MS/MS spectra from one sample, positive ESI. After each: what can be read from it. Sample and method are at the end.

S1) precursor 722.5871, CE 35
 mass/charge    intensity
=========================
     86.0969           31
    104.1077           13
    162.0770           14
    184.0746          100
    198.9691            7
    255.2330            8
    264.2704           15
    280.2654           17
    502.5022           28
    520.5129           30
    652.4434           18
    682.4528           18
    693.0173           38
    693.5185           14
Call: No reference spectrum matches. Formula: undetermined. Low-mass fragments fit 162.0770 C7H8N5+, 86.0969 C5H12N+. Retention time: 6.4 min.

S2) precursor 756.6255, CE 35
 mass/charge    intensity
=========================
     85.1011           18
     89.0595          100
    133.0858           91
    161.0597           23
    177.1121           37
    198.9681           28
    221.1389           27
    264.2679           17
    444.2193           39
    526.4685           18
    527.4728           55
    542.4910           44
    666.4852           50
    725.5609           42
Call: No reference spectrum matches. Formula: undetermined. Low-mass fragments fit 89.0595 C4H9O2+, 85.1011 C6H13+. Often a marker: 89.0595 (polyethylene glycol unit); isomers are possible. The spectrum may be mixed. Retention time: 6.4 min.

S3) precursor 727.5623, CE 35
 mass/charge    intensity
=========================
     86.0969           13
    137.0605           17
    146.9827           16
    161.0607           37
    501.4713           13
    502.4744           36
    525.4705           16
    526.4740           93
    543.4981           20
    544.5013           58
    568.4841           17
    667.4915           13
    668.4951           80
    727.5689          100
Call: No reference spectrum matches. Formula: undetermined. Low-mass fragments fit 86.0969 C5H12N+. The spectrum may be mixed. Retention time: 6.4 min.

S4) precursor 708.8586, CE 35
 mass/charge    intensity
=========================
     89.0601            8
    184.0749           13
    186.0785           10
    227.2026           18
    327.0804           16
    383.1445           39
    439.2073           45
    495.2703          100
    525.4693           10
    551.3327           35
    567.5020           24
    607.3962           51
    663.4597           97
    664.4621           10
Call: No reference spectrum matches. Formula: undetermined. Low-mass fragments fit 89.0601 C4H9O2+. Retention time: 6.4 min.

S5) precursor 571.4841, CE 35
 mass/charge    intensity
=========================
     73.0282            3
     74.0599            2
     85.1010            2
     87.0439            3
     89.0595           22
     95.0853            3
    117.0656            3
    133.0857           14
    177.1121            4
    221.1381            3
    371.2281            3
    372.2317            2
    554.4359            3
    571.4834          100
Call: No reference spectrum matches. Formula: undetermined. Low-mass fragments fit 117.0656 C4H9N2O2+, 95.0853 C7H11+, 89.0595 C4H9O2+, 87.0439 C4H7O2+, 85.1010 C6H13+, 74.0599 C3H8NO+, 73.0282 C3H5O2+. Often a marker: 89.0595 (polyethylene glycol unit); isomers are possible. The spectrum may be mixed. Retention time: 6.5 min.

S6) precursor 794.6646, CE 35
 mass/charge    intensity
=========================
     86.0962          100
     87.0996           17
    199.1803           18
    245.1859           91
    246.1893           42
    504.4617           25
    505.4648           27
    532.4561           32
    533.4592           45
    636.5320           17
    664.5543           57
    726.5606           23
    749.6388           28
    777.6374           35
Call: Tentative composition C45H86N5O6+. What was isolated is the M+2 isotope of that ion. Confidence 0.76. Retention time: 6.5 min.

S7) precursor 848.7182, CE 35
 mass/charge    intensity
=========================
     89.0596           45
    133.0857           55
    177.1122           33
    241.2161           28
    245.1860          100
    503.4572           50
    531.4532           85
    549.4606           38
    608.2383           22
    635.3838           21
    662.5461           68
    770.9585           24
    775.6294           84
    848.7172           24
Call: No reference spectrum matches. Formula: undetermined. Low-mass fragments fit 89.0596 C4H9O2+. Often a marker: 89.0596 (polyethylene glycol unit); isomers are possible. Retention time: 6.5 min.

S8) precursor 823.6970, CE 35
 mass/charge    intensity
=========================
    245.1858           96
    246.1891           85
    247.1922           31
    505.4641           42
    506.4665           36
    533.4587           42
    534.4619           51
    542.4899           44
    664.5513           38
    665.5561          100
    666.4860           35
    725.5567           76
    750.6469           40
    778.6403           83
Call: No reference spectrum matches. Formula: undetermined. Neutral losses: C2H7N to 778.6403. Retention time: 6.5 min.

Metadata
Organism: Homo sapiens
Mass spectrometer: Obitrap ID-X Tribrid
Study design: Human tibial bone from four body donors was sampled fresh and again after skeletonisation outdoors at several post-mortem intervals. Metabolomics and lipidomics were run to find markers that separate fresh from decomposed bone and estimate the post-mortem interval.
Sample metadata: clinical group: deceased body donor; time: 834 days post-mortem; material: tibial bone; decomposition stage: Skeletonised; method: reversed-phase C18, positive ESI, lipidomics
Project: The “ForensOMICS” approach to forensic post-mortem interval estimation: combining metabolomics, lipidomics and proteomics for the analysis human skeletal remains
